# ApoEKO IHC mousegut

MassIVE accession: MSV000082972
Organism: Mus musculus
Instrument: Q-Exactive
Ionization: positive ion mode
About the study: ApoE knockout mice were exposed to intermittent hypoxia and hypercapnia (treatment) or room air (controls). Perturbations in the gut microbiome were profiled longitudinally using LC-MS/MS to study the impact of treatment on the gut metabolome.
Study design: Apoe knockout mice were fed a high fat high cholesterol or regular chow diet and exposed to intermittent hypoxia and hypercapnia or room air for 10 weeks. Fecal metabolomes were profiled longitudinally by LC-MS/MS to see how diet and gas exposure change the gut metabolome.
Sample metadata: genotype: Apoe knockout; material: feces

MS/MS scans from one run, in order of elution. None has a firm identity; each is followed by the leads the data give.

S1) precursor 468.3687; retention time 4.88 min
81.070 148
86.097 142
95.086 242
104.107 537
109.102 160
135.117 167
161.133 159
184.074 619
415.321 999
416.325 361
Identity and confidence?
By mass alone: 161.133 C12H17+, 135.117 C10H15+, 109.102 C8H13+, 104.107 C5H14NO+, 95.086 C7H11+, 86.097 C5H12N+, 81.070 C6H9+.

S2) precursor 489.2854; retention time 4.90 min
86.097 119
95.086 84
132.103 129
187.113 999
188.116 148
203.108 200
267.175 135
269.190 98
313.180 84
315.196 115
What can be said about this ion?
By mass alone: 132.103 C6H14NO2+, 95.086 C7H11+, 86.097 C5H12N+.

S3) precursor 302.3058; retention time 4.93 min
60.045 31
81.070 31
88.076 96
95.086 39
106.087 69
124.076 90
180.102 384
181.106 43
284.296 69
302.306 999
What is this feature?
Ion formula C18H40NO2+; adduct and structure open.

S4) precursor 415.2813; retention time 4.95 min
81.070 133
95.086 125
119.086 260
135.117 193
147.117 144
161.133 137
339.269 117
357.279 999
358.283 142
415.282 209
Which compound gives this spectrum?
[M+Na]+ of C24H40O4; probably ChenoDeoxyCholic acid, CC(CCC(=O)O)C1CCC2C3C(O)CC4CC(O)CCC4(C)C3CCC12C or a near isomer. Likely class: Steroids and steroid derivatives. (p = 0.85).
Peaks: 81.070 C6H9+; 95.086 C7H11+; 119.086 C9H11+; 135.117 C10H15+; 147.117 C11H15+; 161.133 C12H17+; 339.269 C24H35O+ (H5NaO3 lost); 357.279 C24H37O2+ (H3NaO2 lost); 415.282 C24H40NaO4+ precursor
Structure candidates for C24H40O4 [M+Na]+, most likely first: Deoxycholic acid, CC(CCC(=O)O)C1CCC2C3CCC4CC(O)CCC4(C)C3CC(O)C12C (30%); CC(CCC(=O)O)C1CCC2C3CCC4CC(O)CCC4(C)C3C(O)CC12C (7%); ChenoDeoxyCholic acid, CC(CCC(=O)O)C1CCC2C3C(O)CC4CC(O)CCC4(C)C3CCC12C (7%); not listed (56%)

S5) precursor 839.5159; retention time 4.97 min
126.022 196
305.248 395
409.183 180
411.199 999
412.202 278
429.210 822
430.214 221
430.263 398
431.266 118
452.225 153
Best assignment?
Unknown.

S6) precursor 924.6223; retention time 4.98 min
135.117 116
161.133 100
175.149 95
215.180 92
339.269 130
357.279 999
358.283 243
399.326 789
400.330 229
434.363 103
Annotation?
By mass alone: 161.133 C12H17+, 135.117 C10H15+.

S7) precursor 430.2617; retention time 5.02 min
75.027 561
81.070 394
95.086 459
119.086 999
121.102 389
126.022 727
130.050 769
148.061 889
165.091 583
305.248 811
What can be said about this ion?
Tentative composition C22H40NO5S+. (p = 0.69).
Peaks: 75.027 C3H7S+; 81.070 C6H9+; 95.086 C7H11+; 119.086 C9H11+; 121.102 C9H13+; 126.022 C2H8NO3S+; 130.050 C5H8NO3+; 148.061 C5H10NO4+; 165.091 C10H13O2+; 305.248 C20H33O2+ (C2H7NO3S lost)

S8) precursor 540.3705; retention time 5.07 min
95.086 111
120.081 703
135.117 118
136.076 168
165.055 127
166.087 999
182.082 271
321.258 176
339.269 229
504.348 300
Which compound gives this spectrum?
[M+H]+ of C33H49NO5, probably Phe-DCA, CC(CCC(=O)NC(Cc1ccccc1)C(=O)O)C1CCC2C3CCC4CC(O)CCC4(C)C3CC(O)C12C. (p = 0.70).
Peaks: 95.086 C7H11+; 120.081 C8H10N+ phenylalanine immonium; 135.117 C10H15+; 136.076 C8H10NO+; 165.055 C9H9O3+; 166.087 C9H12NO2+ (piece *NC(Cc1ccccc1)C(=O)O); 182.082 C9H12NO3+; 321.258 C24H33+; 339.269 C24H35O+; 504.348 C33H46NO3+ (2 H2O lost)
Structure candidates for C33H49NO5 [M+H]+, most likely first: Phe-DCA, CC(CCC(=O)NC(Cc1ccccc1)C(=O)O)C1CCC2C3CCC4CC(O)CCC4(C)C3CC(O)C12C (70%); Phenylalanine conjugated chenodeoxycholic acid, CC(CCC(=O)NC(Cc1ccccc1)C(=O)O)C1CCC2C3C(O)CC4CC(O)CCC4(C)C3CCC12C (4%); not listed (26%)

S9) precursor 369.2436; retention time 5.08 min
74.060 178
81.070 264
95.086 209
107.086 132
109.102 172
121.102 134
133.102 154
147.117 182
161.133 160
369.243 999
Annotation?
Tentative composition C24H33O3+. (p = 0.78).
Peaks: 81.070 C6H9+; 95.086 C7H11+; 107.086 C8H11+; 109.102 C8H13+; 121.102 C9H13+; 133.102 C10H13+; 147.117 C11H15+; 161.133 C12H17+; 369.243 C24H33O3+ precursor

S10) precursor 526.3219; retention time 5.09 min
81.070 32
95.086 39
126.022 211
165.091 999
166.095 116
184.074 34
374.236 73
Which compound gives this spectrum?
Likely formula C28H47NO6S ([M+H]+, ion C28H48NO6S+). (p = 0.87).
Peaks: 126.022 C2H8NO3S+; 165.091 C10H13O2+; 374.236 C19H36NO4S+ (C9H12O2 lost)
Structure candidates for C28H47NO6S [M+H]+, most likely first: Cc1c(C)c2c(c(C)c1O)CCC(C)(CCCC(C)CCCC(C)CCC(=O)NCCS(=O)(=O)O)O2 (in silico) (15%); not listed (85%)

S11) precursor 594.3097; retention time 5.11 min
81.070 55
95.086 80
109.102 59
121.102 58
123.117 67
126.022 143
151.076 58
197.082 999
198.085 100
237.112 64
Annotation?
Tentative composition C31H48NO8S+. (p = 0.78).
Peaks: 81.070 C6H9+; 95.086 C7H11+; 109.102 C8H13+; 121.102 C9H13+; 123.117 C9H15+; 126.022 C2H8NO3S+; 151.076 C9H11O2+; 197.082 C10H13O4+; 237.112 C13H17O4+

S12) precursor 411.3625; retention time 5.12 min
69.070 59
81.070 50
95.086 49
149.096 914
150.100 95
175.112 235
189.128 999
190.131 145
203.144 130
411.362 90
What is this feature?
Tentatively CC(C)=CCCC(C)CCCC(C)=CCCC1(C)CCc2cc(C)c(C)c(C)c2O1 or a related isomer (C29H46O, [M+H]+). (p = 0.51).
Peaks: 69.070 C5H9+; 81.070 C6H9+; 95.086 C7H11+; 149.096 C10H13O+; 175.112 C12H15O+; 189.128 C13H17O+; 203.144 C14H19O+; 411.362 C29H47O+ precursor
Structure candidates, most likely first: CC(C)=CCCC(C)CCCC(C)=CCCC1(C)CCc2cc(C)c(C)c(C)c2O1 as [M+H]+ (9%); CC(C)=CCCC(C)CCCC(C)CCCC1(C)CCc2c(C)c(O)c(C)c(C)c2O1 as [M+H-H2O]+ (6%); CC(C)=CCCC(C)CCCC(C)=CCCC1(C)CCc2c(C)cc(C)c(C)c2O1 as [M+H]+ (in silico) (3%); not listed (82%)

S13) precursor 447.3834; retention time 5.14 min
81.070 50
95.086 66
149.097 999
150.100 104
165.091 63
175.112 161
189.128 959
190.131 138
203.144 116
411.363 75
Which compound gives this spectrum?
Likely formula C29H50O3 ([M+H]+, ion C29H51O3+). Likely class: Prenol lipids. (p = 0.83).
Peaks: 81.070 C6H9+; 95.086 C7H11+; 149.097 C10H13O+; 165.091 C10H13O2+; 175.112 C12H15O+; 189.128 C13H17O+; 203.144 C14H19O+; 411.363 C29H47O+ (2 H2O lost)
Structure candidates for C29H50O3 [M+H]+, most likely first: Tocopherylquinone, CC1=C(C)C(=O)C(CCC(C)(O)CCCC(C)CCCC(C)CCCC(C)C)=C(C)C1=O (30%); Cc1c(C)c2c(c(C)c1O)CCC(C)(CCCC(C)CCCC(C)CCCC(C)(C)O)O2 (8%); Cc1c(C)c2c(c(C)c1O)CCC(C)(CCCC(C)CCCC(C)CCC(O)C(C)C)O2 (3%); Cc1cc(C)c2c(c1C)OC(C)(CCCC(C)CCCC(C)(O)CCCC(C)(C)O)CC2 (in silico) (3%); not listed (56%)

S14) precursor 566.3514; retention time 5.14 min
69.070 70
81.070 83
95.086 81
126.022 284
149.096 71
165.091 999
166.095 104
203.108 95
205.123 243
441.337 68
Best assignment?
Tentative formulas, best first: C31H52NO6S+, score 0.48. By mass alone: 149.096 C10H13O+, 95.086 C7H11+, 81.070 C6H9+, 69.070 C5H9+.

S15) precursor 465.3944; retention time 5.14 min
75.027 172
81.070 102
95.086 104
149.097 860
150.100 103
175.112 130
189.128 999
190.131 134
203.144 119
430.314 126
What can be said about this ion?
Likely formula C29H52O4 ([M+H]+, ion C29H53O4+). (p = 0.74).
Peaks: 81.070 C6H9+; 95.086 C7H11+; 149.097 C10H13O+; 175.112 C12H15O+; 189.128 C13H17O+; 203.144 C14H19O+

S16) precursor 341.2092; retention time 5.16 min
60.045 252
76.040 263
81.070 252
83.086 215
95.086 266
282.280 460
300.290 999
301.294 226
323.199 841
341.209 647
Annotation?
Tentative composition C20H30NaO3+. The call may need more than this one scan.

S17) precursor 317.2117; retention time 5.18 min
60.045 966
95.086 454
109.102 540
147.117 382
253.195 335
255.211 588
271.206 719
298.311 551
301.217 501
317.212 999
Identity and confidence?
Likely formula C20H28O3 ([M+H]+, ion C20H29O3+). (p = 0.82).
Peaks: 95.086 C7H11+; 109.102 C8H13+; 147.117 C11H15+ (C9H14O3 lost); 253.195 C19H25+ (CH2O2 + H2O lost); 255.211 C19H27+ (CH2O3 lost); 271.206 C19H27O+ (CH2O2 lost); 317.212 C20H29O3+ precursor
Structure candidates, most likely first: 12-hydroxy-kaura-9(11),16-dien-18-oic acid, C=C1CC23CCC4C(C)(C(=O)O)CCCC4(C)C2=CC(O)C1C3 as [M+H]+ (8%); C=CC1(C)CC2CCC3C(C)(C(=O)O)CCCC3(C)C2=CC1=O as [M+H]+ (7%); CC(C)c1ccc2c(c1)C(O)CC1C(C)(C(=O)O)CCCC21C as [M+H]+ (5%); CC(C)C1(O)C=C2C(=O)CC3C(C)(C(=O)O)CCCC3(C)C2CC1 as [M+H-H2O]+ (3%); not listed (77%)

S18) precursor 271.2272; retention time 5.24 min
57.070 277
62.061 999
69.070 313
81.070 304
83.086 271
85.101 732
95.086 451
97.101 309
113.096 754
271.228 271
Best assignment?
Likely formula C16H30O3 ([M+H]+, ion C16H31O3+). Likely class: Fatty Acyls. (p = 0.94).
Peaks: 57.070 C4H9+; 69.070 C5H9+; 81.070 C6H9+ (C10H22O3 lost); 83.086 C6H11+ (C10H20O3 lost); 85.101 C6H13+ (C10H18O3 lost); 95.086 C7H11+ (C9H20O3 lost); 97.101 C7H13+ (C9H18O3 lost); 113.096 C7H13O+ (C9H18O2 lost); 271.228 C16H31O3+ precursor
Structure candidates for C16H30O3 [M+H]+, most likely first: 10-keto palmitic acid, CCCCCCC(=O)CCCCCCCCC(=O)O (30%); not listed (70%)

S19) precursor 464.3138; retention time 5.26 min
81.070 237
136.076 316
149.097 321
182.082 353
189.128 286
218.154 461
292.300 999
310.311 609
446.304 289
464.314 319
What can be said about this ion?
Likely formula C23H46NO6P ([M+H]+, ion C23H47NO6P+). (p = 0.79).
Peaks: 81.070 C6H9+; 136.076 C8H10NO+; 149.097 C10H13O+; 182.082 C9H12NO3+; 189.128 C13H17O+; 218.154 C14H20NO+; 292.300 C20H38N+ (C3H9O6P lost); 310.311 C20H40NO+ (C3H7O5P lost); 446.304 C23H45NO5P+ (H2O lost); 464.314 C23H47NO6P+ precursor

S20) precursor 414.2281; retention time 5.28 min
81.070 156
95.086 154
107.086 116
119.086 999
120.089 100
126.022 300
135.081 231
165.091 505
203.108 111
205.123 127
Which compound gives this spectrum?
Likely formula C24H28O5 ([M+NH4]+, ion C24H32NO5+). A better scan would help confirm this. (p = 0.90).
Peaks: 81.070 C6H9+; 95.086 C7H11+; 107.086 C8H11+; 119.086 C9H11+; 135.081 C9H11O+; 165.091 C10H13O2+; 203.108 C13H15O2+; 205.123 C13H17O2+

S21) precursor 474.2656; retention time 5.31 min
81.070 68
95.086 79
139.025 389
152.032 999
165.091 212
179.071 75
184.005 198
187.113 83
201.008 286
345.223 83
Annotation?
Likely formula C25H41NO4S ([M+Na]+, ion C25H41NNaO4S+). (p = 0.82).
Peaks: 81.070 C6H9+; 95.086 C7H11+; 152.032 C5H7NNaO3+; 165.091 C10H13O2+; 179.071 C10H11O3+; 184.005 C5H7NNaO3S+; 187.113 C13H15O+; 345.223 C20H34NaOS+ (C5H7NO3 lost)
Structure candidates for C25H41NO4S [M+Na]+, most likely first: CC(=O)NC(CS(=O)CC=C(C)CCC=C(C)CCC=C(C)CCC=C(C)C)C(=O)O (48%); not listed (52%)

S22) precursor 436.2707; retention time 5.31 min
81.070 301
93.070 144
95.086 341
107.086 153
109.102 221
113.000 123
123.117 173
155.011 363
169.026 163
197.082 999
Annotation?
Likely formula C24H34O6 ([M+NH4]+, ion C24H38NO6+). (p = 0.76).
Peaks: 81.070 C6H9+; 93.070 C7H9+; 95.086 C7H11+; 107.086 C8H11+; 109.102 C8H13+; 123.117 C9H15+; 197.082 C10H13O4+

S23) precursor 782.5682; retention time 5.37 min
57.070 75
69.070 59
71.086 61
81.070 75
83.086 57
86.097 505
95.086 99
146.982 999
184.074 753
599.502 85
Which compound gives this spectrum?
Likely formula C42H82NO8P ([M+Na]+, ion C42H82NNaO8P+). (p = 0.74).
Peaks: 57.070 C4H9+; 69.070 C5H9+; 71.086 C5H11+; 81.070 C6H9+; 83.086 C6H11+; 86.097 C5H12N+; 95.086 C7H11+; 146.982 C2H5NaO4P+; 599.502 C37H68NaO4+ (C5H14NO4P lost)

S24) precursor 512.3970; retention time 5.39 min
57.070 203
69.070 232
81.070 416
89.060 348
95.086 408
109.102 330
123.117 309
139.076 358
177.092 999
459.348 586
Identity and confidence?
Tentative composition C29H54NO6+. A better scan would help confirm this. (p = 0.70).
Peaks: 57.070 C4H9+; 69.070 C5H9+; 81.070 C6H9+; 95.086 C7H11+; 109.102 C8H13+; 123.117 C9H15+; 139.076 C8H11O2+; 177.092 C11H13O2+; 459.348 C29H47O4+ (2 H2O + NH3 lost)

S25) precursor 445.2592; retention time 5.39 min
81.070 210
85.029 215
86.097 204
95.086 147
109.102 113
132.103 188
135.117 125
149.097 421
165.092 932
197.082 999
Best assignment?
By mass alone: 149.097 C10H13O+, 135.117 C10H15+, 132.103 C6H14NO2+, 109.102 C8H13+, 95.086 C7H11+, 86.097 C5H12N+, 85.029 C4H5O2+, 81.070 C6H9+.

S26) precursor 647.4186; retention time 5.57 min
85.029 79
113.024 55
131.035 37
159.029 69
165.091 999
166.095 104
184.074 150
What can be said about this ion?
By mass alone: 159.029 C6H7O5+, 113.024 C5H5O3+, 85.029 C4H5O2+.

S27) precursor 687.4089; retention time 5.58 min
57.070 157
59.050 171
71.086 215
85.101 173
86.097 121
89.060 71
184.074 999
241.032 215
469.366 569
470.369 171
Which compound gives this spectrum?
By mass alone: 89.060 C4H9O2+, 86.097 C5H12N+, 85.101 C6H13+, 71.086 C5H11+, 59.050 C3H7O+, 57.070 C4H9+.

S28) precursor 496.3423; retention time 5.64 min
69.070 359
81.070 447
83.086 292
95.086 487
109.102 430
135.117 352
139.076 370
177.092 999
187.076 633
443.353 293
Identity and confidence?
Tentative composition C24H51NO7P+. A better scan would help confirm this. (p = 0.81).
Peaks: 69.070 C5H9+; 81.070 C6H9+; 83.086 C6H11+; 95.086 C7H11+; 109.102 C8H13+; 135.117 C10H15+; 139.076 C8H11O2+; 177.092 C11H13O2+; 187.076 C12H11O2+

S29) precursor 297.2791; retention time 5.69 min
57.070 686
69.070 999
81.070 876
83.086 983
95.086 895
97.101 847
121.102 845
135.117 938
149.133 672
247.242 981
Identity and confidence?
Tentatively the lipid FA 18:1 methyl ester (C19H36O2, [M+H]+). (p = 0.65).
Peaks: 57.070 C4H9+; 69.070 C5H9+; 81.070 C6H9+; 83.086 C6H11+; 95.086 C7H11+; 97.101 C7H13+; 121.102 C9H13+ (C10H24O2 lost); 135.117 C10H15+ (C9H22O2 lost); 149.133 C11H17+ (C8H20O2 lost); 247.242 C18H31+ (CH6O2 lost)

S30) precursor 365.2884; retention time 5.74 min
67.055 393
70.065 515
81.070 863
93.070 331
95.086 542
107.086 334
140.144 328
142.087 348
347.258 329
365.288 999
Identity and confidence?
By mass alone: 142.087 C7H12NO2+, 140.144 C9H18N+, 107.086 C8H11+, 95.086 C7H11+, 93.070 C7H9+, 81.070 C6H9+, 70.065 C4H8N+, 67.055 C5H7+.

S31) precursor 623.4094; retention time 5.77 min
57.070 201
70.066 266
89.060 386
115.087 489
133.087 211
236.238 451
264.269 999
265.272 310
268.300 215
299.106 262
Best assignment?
By mass alone: 133.087 C6H13O3+, 115.087 C5H11N2O+, 89.060 C4H9O2+, 70.066 C4H8N+, 57.070 C4H9+.

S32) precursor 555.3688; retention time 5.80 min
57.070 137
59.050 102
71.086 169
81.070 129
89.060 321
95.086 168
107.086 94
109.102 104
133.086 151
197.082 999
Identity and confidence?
Tentative composition C34H51O6+. This ion alone may not settle the call. (p = 0.68).
Peaks: 57.070 C4H9+; 59.050 C3H7O+; 71.086 C5H11+; 81.070 C6H9+; 95.086 C7H11+; 107.086 C8H11+; 109.102 C8H13+; 197.082 C10H13O4+

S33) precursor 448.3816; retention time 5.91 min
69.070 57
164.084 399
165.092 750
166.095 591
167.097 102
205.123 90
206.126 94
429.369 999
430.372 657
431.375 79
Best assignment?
Neutral losses: H2O to 430.372. By mass alone: 165.092 C10H13O2+, 69.070 C5H9+.

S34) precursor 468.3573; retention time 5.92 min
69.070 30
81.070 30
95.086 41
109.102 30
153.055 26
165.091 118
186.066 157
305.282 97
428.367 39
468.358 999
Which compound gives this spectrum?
By mass alone: 153.055 C8H9O3+, 109.102 C8H13+, 95.086 C7H11+, 81.070 C6H9+, 69.070 C5H9+.
